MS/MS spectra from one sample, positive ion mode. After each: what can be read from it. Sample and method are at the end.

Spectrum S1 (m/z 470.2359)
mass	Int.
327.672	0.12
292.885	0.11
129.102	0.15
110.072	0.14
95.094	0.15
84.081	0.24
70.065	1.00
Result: Small ions: 129.102 C6H13N2O+, 110.072 C5H8N3+, 84.081 C5H10N+, 70.065 C4H8N+. Retention time: 15.6 min. Collision energy 50.

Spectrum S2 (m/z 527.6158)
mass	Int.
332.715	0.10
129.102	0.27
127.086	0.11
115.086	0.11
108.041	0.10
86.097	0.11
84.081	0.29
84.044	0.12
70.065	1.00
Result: Small ions: 129.102 C6H13N2O+, 127.086 C6H11N2O+, 84.081 C5H10N+, 84.044 C4H6NO+, 70.065 C4H8N+. The spectrum may be mixed. Retention time: 15.5 min. Collision energy 50.

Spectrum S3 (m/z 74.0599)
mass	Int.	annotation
74.060	1.00	precursor
57.033	0.42	C3H5O+ loss of NH3
56.049	0.84	C3H6N+ loss of H2O
48.359	0.04
46.065	0.06	C2H8N+ loss of CO
45.250	0.04
Result: Ion C3H8NO+, likely [M+H]+ of C3H7NO; structure open. Estimated probability 0.89. Retention time: 15.6 min. Collision energy 50.
Ranked candidates for C3H7NO [M+H]+: Aminoacetone, CC(=O)CN: 0.39 | Propanamide, CCC(N)=O: 0.09 | 2-aminoprop-2-en-1-ol, C=C(N)CO: 0.03 | other: 0.49

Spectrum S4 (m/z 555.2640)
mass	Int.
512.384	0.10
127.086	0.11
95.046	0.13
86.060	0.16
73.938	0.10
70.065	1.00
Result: Small ions: 86.060 C4H8NO+, 70.065 C4H8N+. Retention time: 15.6 min. Collision energy 50.

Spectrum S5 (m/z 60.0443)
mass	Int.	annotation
60.044	1.00	precursor
43.018	0.39	C2H3O+ loss of NH3
42.034	0.12	C2H4N+ loss of H2O
Result: Tentatively Acetamide, CC(N)=O or a related isomer (C2H5NO, [M+H]+). Estimated probability 0.52. Retention time: 15.6 min. Collision energy 50.
Ranked candidates for C2H5NO [M+H]+: Acetamide, CC(N)=O: 0.48 | other: 0.52

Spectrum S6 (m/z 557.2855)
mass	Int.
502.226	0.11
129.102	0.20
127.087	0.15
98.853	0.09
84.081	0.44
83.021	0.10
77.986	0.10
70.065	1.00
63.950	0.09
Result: Small ions: 129.102 C6H13N2O+, 127.087 C6H11N2O+, 84.081 C5H10N+, 70.065 C4H8N+. Formula candidates: C30H41N2O8+ 0.40. Retention time: 15.6 min. Collision energy 50.

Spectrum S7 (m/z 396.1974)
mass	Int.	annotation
234.145	0.61	C9H20N3O4+
216.134	0.39	C9H18N3O3+
164.176	0.34
145.097	0.81	C6H13N2O2+
128.071	1.00	C6H10NO2+
84.080	0.50	C5H10N+
82.065	0.34	C5H8N+
70.065	0.35	C4H8N+
Result: Ion formula probably C15H30N3O9+. A better scan would help confirm this. Estimated probability 0.78. Retention time: 15.6 min. Collision energy 50.

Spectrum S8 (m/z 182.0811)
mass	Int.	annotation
136.076	0.80	C8H10NO+ tyrosine immonium
129.837	0.27
123.044	1.00	C7H7O2+ loss of C2H5NO
119.049	0.61	C8H7O+ loss of CH5NO2
91.054	0.71	C7H7+ benzyl/tropylium
85.955	0.26
Result: Likely Tyrosine, NC(Cc1ccc(O)cc1)C(=O)O (C9H11NO3, [M+H]+). Estimated probability 0.90. Retention time: 15.6 min. Collision energy 50.
Ranked candidates for C9H11NO3 [M+H]+: Tyrosine, NC(Cc1ccc(O)cc1)C(=O)O: 0.90 | other: 0.10

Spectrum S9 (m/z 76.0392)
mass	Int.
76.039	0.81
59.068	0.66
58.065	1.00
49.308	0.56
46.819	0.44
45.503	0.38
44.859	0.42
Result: Ion formula probably C2H6NO2+. Much of the strong signal is not assigned to this ion. Retention time: 15.6 min. Collision energy 50.

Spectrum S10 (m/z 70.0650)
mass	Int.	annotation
70.065	1.00	precursor
68.049	0.01
43.054	0.01	C3H7+ loss of HCN
Result: The ion is C4H8N+. Estimated probability 0.99. Retention time: 15.6 min. Collision energy 50.

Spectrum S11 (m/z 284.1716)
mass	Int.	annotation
156.076	0.31	C6H10N3O2+
110.071	1.00	C5H8N3+
105.912	0.11
87.946	0.10
84.081	0.59	C5H10N+
Result: [M+H]+ of C12H21N5O3; probably lysylhistidine, NCCCCC(N)C(=O)NC(Cc1cnc[nH]1)C(=O)O or a near isomer. Estimated probability 0.71. Retention time: 15.6 min. Collision energy 50.
Ranked candidates for C12H21N5O3 [M+H]+: lysylhistidine, NCCCCC(N)C(=O)NC(Cc1cnc[nH]1)C(=O)O: 0.71 | other: 0.29

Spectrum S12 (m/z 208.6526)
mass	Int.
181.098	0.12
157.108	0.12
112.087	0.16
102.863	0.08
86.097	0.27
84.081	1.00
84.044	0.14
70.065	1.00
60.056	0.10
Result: Unknown. Retention time: 15.6 min. Collision energy 50.

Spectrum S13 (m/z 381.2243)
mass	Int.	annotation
231.125	0.08	C12H15N4O+
195.904	0.05
156.077	0.75	C6H10N3O2+
129.102	0.40	C6H13N2O+
110.071	1.00	C5H8N3+
84.081	0.51	C5H10N+
71.936	0.06
70.065	0.64	C4H8N+
Result: Tentatively NCCCCC(NC(=O)C1CCCN1)C(=O)NC(Cc1cnc[nH]1)C(=O)O or a related isomer (C17H28N6O4, [M+H]+). Estimated probability 0.67. Retention time: 15.5 min. Collision energy 50.
Ranked candidates for C17H28N6O4 [M+H]+: NCCCCC(NC(=O)C1CCCN1)C(=O)NC(Cc1cnc[nH]1)C(=O)O: 0.67 | other: 0.33

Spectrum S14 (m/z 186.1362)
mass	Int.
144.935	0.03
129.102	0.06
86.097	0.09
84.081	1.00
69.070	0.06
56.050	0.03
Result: Small ions: 129.102 C6H13N2O+. Retention time: 15.6 min. Collision energy 50.

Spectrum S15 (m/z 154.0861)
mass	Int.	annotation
154.086	1.00	precursor
131.039	0.16
108.081	0.68	C7H10N+ loss of CH2O2
104.846	0.16
Result: Ion C8H12NO2+, likely [M+H]+ of C8H11NO2; structure open. Estimated probability 0.79. Retention time: 15.6 min. Collision energy 50.

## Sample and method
Sample origin: Escherichia coli
Mass spectrometer: Thermo Orbitrap Exploris 240
Strain: clinical isolate
Material: culture supernatant
Time: 2 h
Dose: 4x MIC
Study: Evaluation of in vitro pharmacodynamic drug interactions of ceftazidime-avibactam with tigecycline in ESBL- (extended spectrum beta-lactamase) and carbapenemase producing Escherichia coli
